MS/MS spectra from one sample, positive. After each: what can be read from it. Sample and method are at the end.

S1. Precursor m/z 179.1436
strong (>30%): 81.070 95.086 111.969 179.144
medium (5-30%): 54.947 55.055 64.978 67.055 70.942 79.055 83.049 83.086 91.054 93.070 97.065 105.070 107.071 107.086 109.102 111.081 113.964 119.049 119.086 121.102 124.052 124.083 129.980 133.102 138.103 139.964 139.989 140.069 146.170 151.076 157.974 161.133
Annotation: The ion is C12H19O+. Observed at 332 s.
Fragment ions: 55.055 C4H7+; 67.055 C5H7+; 79.055 C6H7+; 81.070 C6H9+ loss of C6H10O; 83.049 C5H7O+ loss of C7H12; 83.086 C6H11+ loss of C6H8O; 91.054 C7H7+ loss of C5H12O; 93.070 C7H9+ loss of C5H10O; 95.086 C7H11+ loss of C5H8O; 97.065 C6H9O+ loss of C6H10; 105.070 C8H9+ loss of C4H10O; 107.086 C8H11+ loss of C4H8O; 109.102 C8H13+ loss of C4H6O; 111.081 C7H11O+ loss of C5H8; 119.086 C9H11+ loss of C3H8O; 121.102 C9H13+ loss of C3H6O; 133.102 C10H13+ loss of C2H6O; 161.133 C12H17+ loss of H2O; 179.144 precursor

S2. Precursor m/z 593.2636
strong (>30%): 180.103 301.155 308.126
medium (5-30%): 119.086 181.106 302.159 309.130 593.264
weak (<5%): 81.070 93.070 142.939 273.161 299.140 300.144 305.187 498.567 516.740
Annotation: Best ion formula, uncertain: C34H38N2NaO6+. Observed at 332 s.
Fragment ions: 119.086 C9H11+; 180.103 C10H14NO2+; 301.155 C17H21N2O3+; 308.126 C17H19NNaO3+; 593.264 precursor

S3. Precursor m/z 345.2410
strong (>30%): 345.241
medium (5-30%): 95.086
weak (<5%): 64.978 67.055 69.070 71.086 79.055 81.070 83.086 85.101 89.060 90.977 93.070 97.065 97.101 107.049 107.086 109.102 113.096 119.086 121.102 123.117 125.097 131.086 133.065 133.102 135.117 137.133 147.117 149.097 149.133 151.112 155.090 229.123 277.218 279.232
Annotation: Best ion formula, uncertain: C20H34NaO3+. Observed at 331 s.
Fragment ions: 67.055 C5H7+; 69.070 C5H9+; 71.086 C5H11+; 79.055 C6H7+; 81.070 C6H9+; 83.086 C6H11+; 85.101 C6H13+; 93.070 C7H9+; 95.086 C7H11+; 97.065 C6H9O+; 97.101 C7H13+; 107.049 C7H7O+; 107.086 C8H11+; 109.102 C8H13+; 113.096 C7H13O+; 119.086 C9H11+; 121.102 C9H13+; 123.117 C9H15+; 125.097 C8H13O+; 131.086 C10H11+; 133.065 C9H9O+; 133.102 C10H13+; 135.117 C10H15+; 137.133 C10H17+; 147.117 C11H15+; 149.097 C10H13O+; 149.133 C11H17+; 151.112 C10H15O+; 277.218 C18H29O2+ loss of C2H5NaO; 279.232 C18H31O2+ loss of C2H3NaO; 345.241 precursor

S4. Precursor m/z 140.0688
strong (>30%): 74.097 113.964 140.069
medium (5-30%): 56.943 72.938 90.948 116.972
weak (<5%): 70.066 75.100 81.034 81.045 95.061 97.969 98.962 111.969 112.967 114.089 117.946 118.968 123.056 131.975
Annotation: Reads as inorganic or metal-containing ion. This scan alone may not settle the call. Observed at 330 s.

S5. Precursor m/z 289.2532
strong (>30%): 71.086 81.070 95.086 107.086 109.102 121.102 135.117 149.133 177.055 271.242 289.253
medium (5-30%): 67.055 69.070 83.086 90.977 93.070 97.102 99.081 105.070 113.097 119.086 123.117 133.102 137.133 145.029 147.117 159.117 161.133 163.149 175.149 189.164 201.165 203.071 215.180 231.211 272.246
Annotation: The ion is C20H33O+. Observed at 329 s.
Fragment ions: 67.055 C5H7+; 69.070 C5H9+; 71.086 C5H11+; 81.070 C6H9+; 83.086 C6H11+; 93.070 C7H9+; 95.086 C7H11+; 97.102 C7H13+; 99.081 C6H11O+; 105.070 C8H9+; 107.086 C8H11+; 109.102 C8H13+; 113.097 C7H13O+; 119.086 C9H11+; 121.102 C9H13+; 123.117 C9H15+; 133.102 C10H13+; 135.117 C10H15+; 137.133 C10H17+; 147.117 C11H15+; 149.133 C11H17+; 159.117 C12H15+; 161.133 C12H17+; 163.149 C12H19+; 175.149 C13H19+; 189.164 C14H21+; 201.165 C15H21+ loss of C5H12O; 215.180 C16H23+ loss of C4H10O; 231.211 C17H27+ loss of C3H6O; 271.242 C20H31+ loss of H2O; 289.253 precursor

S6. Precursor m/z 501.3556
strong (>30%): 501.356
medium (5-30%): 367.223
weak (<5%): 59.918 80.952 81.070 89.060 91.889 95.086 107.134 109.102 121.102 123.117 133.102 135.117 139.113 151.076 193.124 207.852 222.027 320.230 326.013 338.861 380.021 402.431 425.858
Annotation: The ion is C29H50NaO5+. This ion alone may not settle the call. Observed at 331 s.

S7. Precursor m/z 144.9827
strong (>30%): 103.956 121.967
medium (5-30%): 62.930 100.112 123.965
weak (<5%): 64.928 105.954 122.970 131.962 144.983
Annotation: Reads as inorganic or metal-containing ion. Observed at 330 s.

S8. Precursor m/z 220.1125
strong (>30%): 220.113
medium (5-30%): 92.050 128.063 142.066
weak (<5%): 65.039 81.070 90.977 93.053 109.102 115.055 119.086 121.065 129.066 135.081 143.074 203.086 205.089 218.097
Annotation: Tentatively N-Phenyl-1-naphthylamine, c1ccc(Nc2cccc3ccccc23)cc1 (C16H13N, [M+H]+). Likely class: Naphthalenes. Observed at 330 s.
Chance of each structure for C16H13N [M+H]+: N-Phenyl-1-naphthylamine, c1ccc(Nc2cccc3ccccc23)cc1, p=53%; N-phenyl-3H-naphthalen-2-imine, C1=c2ccccc2=CC(=Nc2ccccc2)C1, p=22%; other, p=25%
Fragment ions: 65.039 C5H5+; 81.070 C6H9+; 92.050 C6H6N+; 115.055 C9H7+; 128.063 C10H8+•; 142.066 C10H8N+ loss of C6H6; 143.074 C10H9N+•; 203.086 C16H11+ loss of NH3; 205.089 C15H11N+•; 220.113 precursor

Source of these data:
Organism or sample type: Homo sapiens
Acquired on: Q Exactive
Run details: material: feces; material form: lyophilized; extract: methanol-water (1:1); method: Q Exactive, C18 reverse phase, positive mode; treatment: vegan diet
Title: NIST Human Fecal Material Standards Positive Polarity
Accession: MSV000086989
